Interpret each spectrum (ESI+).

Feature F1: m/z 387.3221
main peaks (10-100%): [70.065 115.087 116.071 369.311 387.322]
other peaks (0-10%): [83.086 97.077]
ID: [M+H]+ of C21H42N2O4; a weak lead is 3-hydroxyhexadecanoyl ornithine, CCCCCCCCCCCCCC(O)CC(=O)NC(CCCN)C(=O)O or something close to it. Class: Carboxylic acids and derivatives. Retention 6.6 min.
Candidates for C21H42N2O4 [M+H]+, with the chance of each: 3-hydroxyhexadecanoyl ornithine, CCCCCCCCCCCCCC(O)CC(=O)NC(CCCN)C(=O)O 0.55 | none of these 0.45
Peak assignments: 70.065 C4H8N+ | 83.086 C6H11+ | 97.077 C5H9N2+ | 115.087 C5H11N2O+ | 116.071 C5H10NO2+ | 369.311 C21H41N2O3+ | 387.322 C21H43N2O4+ precursor

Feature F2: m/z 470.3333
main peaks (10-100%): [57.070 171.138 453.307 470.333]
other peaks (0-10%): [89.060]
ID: Likely CCCCCCCC(=O)OCCOCCOCCOCCOCCOCCOCCO (C22H44O9, [M+NH4]+). Retention 6.6 min.
Candidates for C22H44O9 [M+NH4]+, with the chance of each: CCCCCCCC(=O)OCCOCCOCCOCCOCCOCCOCCO 0.71 | none of these 0.29
Peak assignments: 57.070 C4H9+ from *CCCC | 89.060 C4H9O2+ from *CCOCCO | 171.138 C10H19O2+ from *CCOC(=O)CCCCCCC | 470.333 C22H48NO9+ precursor

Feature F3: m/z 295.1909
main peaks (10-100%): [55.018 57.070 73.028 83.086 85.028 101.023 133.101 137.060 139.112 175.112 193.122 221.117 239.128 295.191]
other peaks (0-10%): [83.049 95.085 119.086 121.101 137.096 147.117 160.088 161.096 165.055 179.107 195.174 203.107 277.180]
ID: Likely formula C17H26O4 ([M+H]+, ion C17H27O4+). Retention 6.7 min.
Peak assignments: 55.018 C3H3O+ | 57.070 C4H9+ | 73.028 C3H5O2+ | 83.049 C5H7O+ | 83.086 C6H11+ | 85.028 C4H5O2+ | 95.085 C7H11+ | 101.023 C4H5O3+ | 119.086 C9H11+ | 121.101 C9H13+ | 133.101 C10H13+ | 137.060 C8H9O2+ | 137.096 C9H13O+ | 139.112 C9H15O+ | 147.117 C11H15+ | 161.096 C11H13O+ | 165.055 C9H9O3+ | 175.112 C12H15O+ | 179.107 C11H15O2+ | 193.122 C12H17O2+ | 195.174 C13H23O+ | 221.117 C13H17O3+ | 239.128 C13H19O4+ | 277.180 C17H25O3+ | 295.191 C17H27O4+ precursor

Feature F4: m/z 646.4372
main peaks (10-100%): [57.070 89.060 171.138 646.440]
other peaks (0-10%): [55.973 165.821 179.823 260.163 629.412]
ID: [M+NH4]+ of C30H60O13; best candidate, uncertain: CCCCCCCC(=O)OCCOCCOCCOCCOCCOCCOCCOCCOCCOCCOCCO. Retention 6.7 min.
Candidates for C30H60O13 [M+NH4]+, with the chance of each: CCCCCCCC(=O)OCCOCCOCCOCCOCCOCCOCCOCCOCCOCCOCCO 0.70 | CCCCC(CC)C(=O)OCCOCCOCCOCCOCCOCCOCCOCCOCCOCCOCCO 0.07 | none of these 0.23
Peak assignments: 57.070 C4H9+ | 89.060 C4H9O2+ | 171.138 C10H19O2+ | 629.412 C30H61O13+ | 646.440 C30H64NO13+ precursor

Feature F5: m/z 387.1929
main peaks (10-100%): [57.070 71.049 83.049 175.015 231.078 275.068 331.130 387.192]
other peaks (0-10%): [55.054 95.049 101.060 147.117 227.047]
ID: Best ion formula, uncertain: C21H27N2O5+. Retention 6.7 min.
Peak assignments: 55.054 C4H7+ | 57.070 C4H9+ | 71.049 C4H7O+ | 83.049 C5H7O+ | 95.049 C6H7O+ | 101.060 C5H9O2+ | 147.117 C11H15+ | 331.130 C17H19N2O5+ | 387.192 C21H27N2O5+ precursor

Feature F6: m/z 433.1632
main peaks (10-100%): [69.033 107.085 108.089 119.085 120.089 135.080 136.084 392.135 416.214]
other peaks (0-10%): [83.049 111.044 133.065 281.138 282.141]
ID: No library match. No confident formula. By mass alone: 135.080 C9H11O+, 119.085 C9H11+, 107.085 C8H11+, 83.049 C5H7O+, 69.033 C4H5O+. Retention 6.7 min.

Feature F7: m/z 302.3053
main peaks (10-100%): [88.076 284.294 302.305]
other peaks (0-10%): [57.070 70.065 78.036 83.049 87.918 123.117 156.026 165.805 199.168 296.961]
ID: Likely formula C18H39NO2 ([M+H]+, ion C18H40NO2+). Retention 6.7 min.
Candidates, with the chance of each: 2,2'-(Tetradecylimino)diethanol, CCCCCCCCCCCCCCN(CCO)CCO as [M+H]+ 0.31 | stearic acid, CCCCCCCCCCCCCCCCCC(=O)O as [M+NH4]+ 0.07 | none of these 0.62
Peak assignments: 57.070 C4H9+ | 70.065 C4H8N+ | 83.049 C5H7O+ | 88.076 C4H10NO+ | 123.117 C9H15+ | 284.294 C18H38NO+ | 302.305 C18H40NO2+ precursor

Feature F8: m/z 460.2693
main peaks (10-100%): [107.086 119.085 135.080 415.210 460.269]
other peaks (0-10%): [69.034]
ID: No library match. Ranked ion formulas (unconfirmed): C26H38NO6+ (89% of fragment height). Under C26H38NO6+: peaks explained: 415.210 C24H31O6+, 135.080 C9H11O+, 119.085 C9H11+, 107.086 C8H11+, 69.034 C4H5O+. Losses from the precursor: C2H7N to 415.210. Retention 6.8 min.

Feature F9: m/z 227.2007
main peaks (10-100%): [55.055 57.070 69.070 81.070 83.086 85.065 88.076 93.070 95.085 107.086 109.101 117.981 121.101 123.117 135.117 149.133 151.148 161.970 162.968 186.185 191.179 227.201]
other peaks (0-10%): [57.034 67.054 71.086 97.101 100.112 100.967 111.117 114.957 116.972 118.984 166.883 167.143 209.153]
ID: Likely formula C14H26O2 ([M+H]+, ion C14H27O2+). Retention 6.8 min.
Peak assignments: 55.055 C4H7+ | 57.034 C3H5O+ | 57.070 C4H9+ | 67.054 C5H7+ | 69.070 C5H9+ | 71.086 C5H11+ | 81.070 C6H9+ | 83.086 C6H11+ | 85.065 C5H9O+ | 93.070 C7H9+ | 95.085 C7H11+ | 97.101 C7H13+ | 107.086 C8H11+ | 109.101 C8H13+ | 111.117 C8H15+ | 121.101 C9H13+ | 123.117 C9H15+ | 149.133 C11H17+ | 151.148 C11H19+ | 167.143 C11H19O+ | 191.179 C14H23+ | 227.201 C14H27O2+ precursor

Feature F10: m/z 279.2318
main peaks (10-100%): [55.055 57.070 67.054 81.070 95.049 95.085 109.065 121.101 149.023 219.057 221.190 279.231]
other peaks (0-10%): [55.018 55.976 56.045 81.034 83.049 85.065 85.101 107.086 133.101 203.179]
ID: Composition C18H31O2+; not identified further. Retention 6.9 min.
Peak assignments: 55.018 C3H3O+ | 55.055 C4H7+ | 57.070 C4H9+ | 67.054 C5H7+ | 81.034 C5H5O+ | 81.070 C6H9+ | 83.049 C5H7O+ | 85.065 C5H9O+ | 85.101 C6H13+ | 95.049 C6H7O+ | 95.085 C7H11+ | 107.086 C8H11+ | 109.065 C7H9O+ | 121.101 C9H13+ | 133.101 C10H13+ | 203.179 C15H23+ | 221.190 C15H25O+ | 279.231 C18H31O2+ precursor

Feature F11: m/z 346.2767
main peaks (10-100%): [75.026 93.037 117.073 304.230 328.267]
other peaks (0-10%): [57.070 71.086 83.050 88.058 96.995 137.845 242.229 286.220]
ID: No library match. Ranked ion formulas (unconfirmed): C19H40NO2S+ (76% of fragment height). Losses from the precursor: H2O to 328.267, C3H6 to 304.230. By mass alone: 71.086 C5H11+, 57.070 C4H9+. Retention 6.9 min.

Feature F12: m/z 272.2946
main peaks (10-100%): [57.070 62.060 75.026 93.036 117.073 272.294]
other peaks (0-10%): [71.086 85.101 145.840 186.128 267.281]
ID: Best ion formula, uncertain: C17H38NO+. Retention 6.9 min.

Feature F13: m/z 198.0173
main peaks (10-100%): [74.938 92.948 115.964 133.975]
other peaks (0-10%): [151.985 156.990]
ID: Likely inorganic or metal-containing ion. Retention 6.9 min.

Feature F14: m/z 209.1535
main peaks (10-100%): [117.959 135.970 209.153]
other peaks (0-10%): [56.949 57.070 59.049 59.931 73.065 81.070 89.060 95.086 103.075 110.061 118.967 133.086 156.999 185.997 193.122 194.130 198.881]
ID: Best ion formula, uncertain: C13H21O2+. Retention 7.0 min.

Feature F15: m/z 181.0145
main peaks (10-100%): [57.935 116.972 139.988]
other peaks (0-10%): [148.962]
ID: Likely inorganic or metal-containing ion. Retention 7.2 min.

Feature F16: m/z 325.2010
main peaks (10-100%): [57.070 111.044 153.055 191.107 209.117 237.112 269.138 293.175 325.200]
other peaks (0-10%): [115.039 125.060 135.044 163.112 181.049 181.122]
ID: Likely formula C18H28O5 ([M+H]+, ion C18H29O5+). Retention 7.2 min.
Peak assignments: 57.070 C4H9+ | 111.044 C6H7O2+ | 115.039 C5H7O3+ | 125.060 C7H9O2+ | 135.044 C8H7O2+ | 153.055 C8H9O3+ | 163.112 C11H15O+ | 181.049 C9H9O4+ | 181.122 C11H17O2+ | 191.107 C12H15O2+ | 209.117 C12H17O3+ | 237.112 C13H17O4+ | 269.138 C14H21O5+ | 293.175 C17H25O4+ | 325.200 C18H29O5+ precursor

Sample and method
Mass spectrometer: Q Exactive
Sample: run type: blank
Project: P aeruginosa specialized metabolome
MassIVE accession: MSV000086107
